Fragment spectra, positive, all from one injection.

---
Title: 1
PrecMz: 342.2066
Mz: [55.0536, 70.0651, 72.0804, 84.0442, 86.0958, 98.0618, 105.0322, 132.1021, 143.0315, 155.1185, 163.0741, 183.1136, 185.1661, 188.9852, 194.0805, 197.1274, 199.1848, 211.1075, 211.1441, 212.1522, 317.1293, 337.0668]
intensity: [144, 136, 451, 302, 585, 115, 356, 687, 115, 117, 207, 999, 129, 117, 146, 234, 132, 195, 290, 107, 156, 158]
assignment: ["C4H7+", "C4H8N+", "C4H10N+", "C4H6NO+", "C5H12N+", null, null, "C6H14NO2+", "C4H5N3O3+•", "C8H15N2O+", "C10H11O2+", "C9H15N2O2+", null, null, "C10H12NO3+", "C10H17N2O2+", null, "C10H15N2O3+", "C11H19N2O2+", null, null, null]
Ion formula probably C16H28N3O5+. A better scan would help confirm this. Retention time: 2.3 min.

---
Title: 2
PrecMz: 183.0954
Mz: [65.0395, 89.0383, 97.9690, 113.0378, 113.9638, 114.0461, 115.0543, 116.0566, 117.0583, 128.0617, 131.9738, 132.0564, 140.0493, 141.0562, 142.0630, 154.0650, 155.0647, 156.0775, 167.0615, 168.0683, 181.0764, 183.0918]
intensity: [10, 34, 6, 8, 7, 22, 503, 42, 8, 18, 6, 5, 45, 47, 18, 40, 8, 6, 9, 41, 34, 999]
No formula scored well. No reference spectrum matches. Retention time: 2.3 min.

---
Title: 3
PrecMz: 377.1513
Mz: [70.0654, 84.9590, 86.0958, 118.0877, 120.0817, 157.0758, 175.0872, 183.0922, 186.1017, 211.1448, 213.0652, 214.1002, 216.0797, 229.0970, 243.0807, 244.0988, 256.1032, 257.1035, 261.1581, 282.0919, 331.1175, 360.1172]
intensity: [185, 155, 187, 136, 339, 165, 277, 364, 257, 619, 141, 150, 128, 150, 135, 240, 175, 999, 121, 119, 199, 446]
Small ions: 157.0758 C10H9N2+, 86.0958 C5H12N+, 70.0654 C4H8N+. No formula scored well. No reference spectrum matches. Retention time: 2.4 min.

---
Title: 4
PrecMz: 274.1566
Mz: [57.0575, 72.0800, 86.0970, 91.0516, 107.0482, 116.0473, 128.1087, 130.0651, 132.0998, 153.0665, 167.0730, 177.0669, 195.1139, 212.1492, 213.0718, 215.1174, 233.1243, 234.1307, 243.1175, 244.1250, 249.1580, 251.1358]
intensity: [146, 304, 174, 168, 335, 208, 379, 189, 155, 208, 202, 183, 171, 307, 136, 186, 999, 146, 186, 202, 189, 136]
Small ions: 130.0651 C9H8N+, 86.0970 C5H12N+, 72.0800 C4H10N+. No formula scored well. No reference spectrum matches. Retention time: 2.4 min.

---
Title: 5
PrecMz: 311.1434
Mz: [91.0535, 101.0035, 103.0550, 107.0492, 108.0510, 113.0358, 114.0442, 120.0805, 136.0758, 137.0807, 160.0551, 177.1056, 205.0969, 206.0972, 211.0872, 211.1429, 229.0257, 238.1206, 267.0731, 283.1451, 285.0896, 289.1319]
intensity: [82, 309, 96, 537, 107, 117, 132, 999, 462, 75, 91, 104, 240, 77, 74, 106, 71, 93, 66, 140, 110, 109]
assignment: ["C7H7+", null, "C8H7+", "C7H7O+", null, null, null, "C8H10N+", "C8H10NO+", null, null, null, "C11H13N2O2+", "C15H12N+", "C13H11N2O+", null, null, "C16H16NO+ loss of C2H3NO2", null, "C17H19N2O2+ loss of CO", null, null]
Ion C18H19N2O3+, likely [M+H]+ of C18H18N2O3; structure open. Likely class: Carboxylic acids and derivatives. Retention time: 2.4 min.
Candidates for C18H18N2O3 [M+H]+, with the chance of each: cyclo(L-Tyr-Phe), O=C1NC(Cc2ccc(O)cc2)C(=O)NC1Cc1ccccc1 (0.48); something else (0.52)

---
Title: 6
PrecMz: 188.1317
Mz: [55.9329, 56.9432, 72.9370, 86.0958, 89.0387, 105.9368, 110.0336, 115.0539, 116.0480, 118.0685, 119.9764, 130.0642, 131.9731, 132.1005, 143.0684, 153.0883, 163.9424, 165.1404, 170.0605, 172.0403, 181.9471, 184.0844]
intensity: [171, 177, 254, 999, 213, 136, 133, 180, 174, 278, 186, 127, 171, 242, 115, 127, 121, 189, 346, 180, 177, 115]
Small ions: 130.0642 C9H8N+, 115.0539 C9H7+. No formula scored well. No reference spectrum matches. Retention time: 2.4 min.

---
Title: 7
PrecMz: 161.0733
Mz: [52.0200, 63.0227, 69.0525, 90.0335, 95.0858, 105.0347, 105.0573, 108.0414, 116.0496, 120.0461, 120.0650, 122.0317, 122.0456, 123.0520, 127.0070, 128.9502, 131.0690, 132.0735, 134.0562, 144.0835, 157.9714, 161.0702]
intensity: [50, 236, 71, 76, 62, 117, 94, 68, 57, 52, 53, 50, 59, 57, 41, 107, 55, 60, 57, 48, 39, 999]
Neutral losses: CH3NO to 116.0496. Small ions: 95.0858 C7H11+. No formula scored well. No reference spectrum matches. Retention time: 2.4 min.

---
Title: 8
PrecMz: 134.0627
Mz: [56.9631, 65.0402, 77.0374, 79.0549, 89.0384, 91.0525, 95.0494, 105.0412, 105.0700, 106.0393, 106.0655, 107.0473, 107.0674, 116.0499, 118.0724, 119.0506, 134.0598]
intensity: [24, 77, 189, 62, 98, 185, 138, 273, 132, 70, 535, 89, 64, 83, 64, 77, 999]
Ion formula probably C5H9FNO2+. Retention time: 2.4 min.

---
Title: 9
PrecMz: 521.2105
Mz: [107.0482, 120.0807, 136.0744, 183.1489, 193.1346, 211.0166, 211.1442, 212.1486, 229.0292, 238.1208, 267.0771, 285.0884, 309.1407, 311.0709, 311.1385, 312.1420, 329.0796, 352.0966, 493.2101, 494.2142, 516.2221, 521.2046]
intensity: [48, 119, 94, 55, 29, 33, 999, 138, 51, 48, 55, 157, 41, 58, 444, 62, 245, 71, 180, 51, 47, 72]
Neutral losses: CO to 493.2101. Small ions: 120.0807 C8H10N+. No formula scored well. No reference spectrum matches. Retention time: 2.5 min.

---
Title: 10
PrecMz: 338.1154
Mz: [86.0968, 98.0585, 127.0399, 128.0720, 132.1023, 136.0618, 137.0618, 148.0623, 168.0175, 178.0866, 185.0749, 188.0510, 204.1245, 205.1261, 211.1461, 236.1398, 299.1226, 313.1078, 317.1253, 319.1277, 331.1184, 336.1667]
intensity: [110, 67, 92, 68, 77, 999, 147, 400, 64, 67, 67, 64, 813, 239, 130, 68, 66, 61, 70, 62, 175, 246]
Small ions: 132.1023 C6H14NO2+, 86.0968 C5H12N+. No formula scored well. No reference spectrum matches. Retention time: 2.5 min.

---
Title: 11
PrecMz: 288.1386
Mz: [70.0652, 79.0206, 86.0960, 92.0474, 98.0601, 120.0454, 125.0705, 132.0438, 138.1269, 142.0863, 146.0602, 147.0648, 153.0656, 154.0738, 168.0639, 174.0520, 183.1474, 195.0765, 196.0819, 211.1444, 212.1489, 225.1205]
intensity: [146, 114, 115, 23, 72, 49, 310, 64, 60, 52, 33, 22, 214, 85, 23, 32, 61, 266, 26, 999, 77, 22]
Small ions: 142.0863 C7H12NO2+, 138.1269 C9H16N+, 86.0960 C5H12N+, 70.0652 C4H8N+. No formula scored well. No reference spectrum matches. Retention time: 2.5 min.

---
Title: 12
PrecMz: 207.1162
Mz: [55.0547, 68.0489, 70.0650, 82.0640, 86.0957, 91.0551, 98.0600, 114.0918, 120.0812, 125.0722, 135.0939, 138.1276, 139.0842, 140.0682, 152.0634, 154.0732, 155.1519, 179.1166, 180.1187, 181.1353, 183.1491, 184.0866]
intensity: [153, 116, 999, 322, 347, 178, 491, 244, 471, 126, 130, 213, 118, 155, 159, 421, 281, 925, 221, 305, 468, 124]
assignment: ["C4H7+", "C4H6N+", "C4H8N+", "C5H8N+", "C5H12N+", "C7H7+", "C5H8NO+", "C6H12NO+ loss of C5H3NO", "C8H10N+ loss of C3H5NO2", null, null, null, null, null, null, "C7H10N2O2+•", null, "C10H15N2O+ loss of CO", null, null, null, null]
Ion formula probably C11H15N2O2+. A better scan would help confirm this. Retention time: 2.5 min.

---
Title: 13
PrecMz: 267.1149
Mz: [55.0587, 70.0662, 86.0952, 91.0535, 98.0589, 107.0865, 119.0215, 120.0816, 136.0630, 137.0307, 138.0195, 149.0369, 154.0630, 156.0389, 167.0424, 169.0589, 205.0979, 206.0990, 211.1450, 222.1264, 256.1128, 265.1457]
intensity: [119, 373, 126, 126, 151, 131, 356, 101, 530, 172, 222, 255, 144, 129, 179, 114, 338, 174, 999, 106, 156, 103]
Ion formula C16H15N2O2+; adduct and structure open. Another ion of the same compound would help confirm this. Some main peaks are unassigned, so the spectrum may be mixed. Retention time: 2.6 min.

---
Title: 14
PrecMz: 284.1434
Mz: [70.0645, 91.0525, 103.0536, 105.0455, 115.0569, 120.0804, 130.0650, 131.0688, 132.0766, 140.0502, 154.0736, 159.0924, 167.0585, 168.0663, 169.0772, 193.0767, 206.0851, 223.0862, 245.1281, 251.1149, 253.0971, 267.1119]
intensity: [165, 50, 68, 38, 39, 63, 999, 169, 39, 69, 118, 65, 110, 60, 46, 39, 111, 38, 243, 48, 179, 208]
assignment: ["C4H8N+", null, "C8H7+", null, null, "C8H10N+", "C9H8N+", null, null, "C10H6N+", "C7H10N2O2+•", "C10H11N2+", null, null, null, null, null, null, "C14H17N2O2+ loss of C2HN", null, "C15H13N2O2+ loss of CH5N", "C16H15N2O2+ loss of NH3"]
[M+H]+ of C16H17N3O2; probably cyclo(L-Trp-L-Pro), O=C1NC(Cc2c[nH]c3ccccc23)C(=O)N2CCCC12 or a near isomer. Retention time: 2.7 min.
Candidates for C16H17N3O2 [M+H]+, with the chance of each: cyclo(L-Trp-L-Pro), O=C1NC(Cc2c[nH]c3ccccc23)C(=O)N2CCCC12 (0.78); CC=C1C(=O)NC(Cc2c[nH]c3ccccc23)C(=O)N1C (0.03); something else (0.19)

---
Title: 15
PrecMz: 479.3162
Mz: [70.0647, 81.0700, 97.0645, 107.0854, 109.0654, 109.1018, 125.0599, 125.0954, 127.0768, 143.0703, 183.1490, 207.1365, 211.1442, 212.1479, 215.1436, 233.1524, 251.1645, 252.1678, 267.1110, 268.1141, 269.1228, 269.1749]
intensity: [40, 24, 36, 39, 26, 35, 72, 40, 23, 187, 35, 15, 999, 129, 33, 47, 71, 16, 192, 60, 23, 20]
Small ions: 125.0599 C7H9O2+. Ranked ion formulas (unconfirmed): C26H43N2O6+ 0.40. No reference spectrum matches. Retention time: 2.7 min.

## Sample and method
Instrument: Xevo G2 Q-Tof
Run details: run type: medium control
Dataset: Stachybotrys at
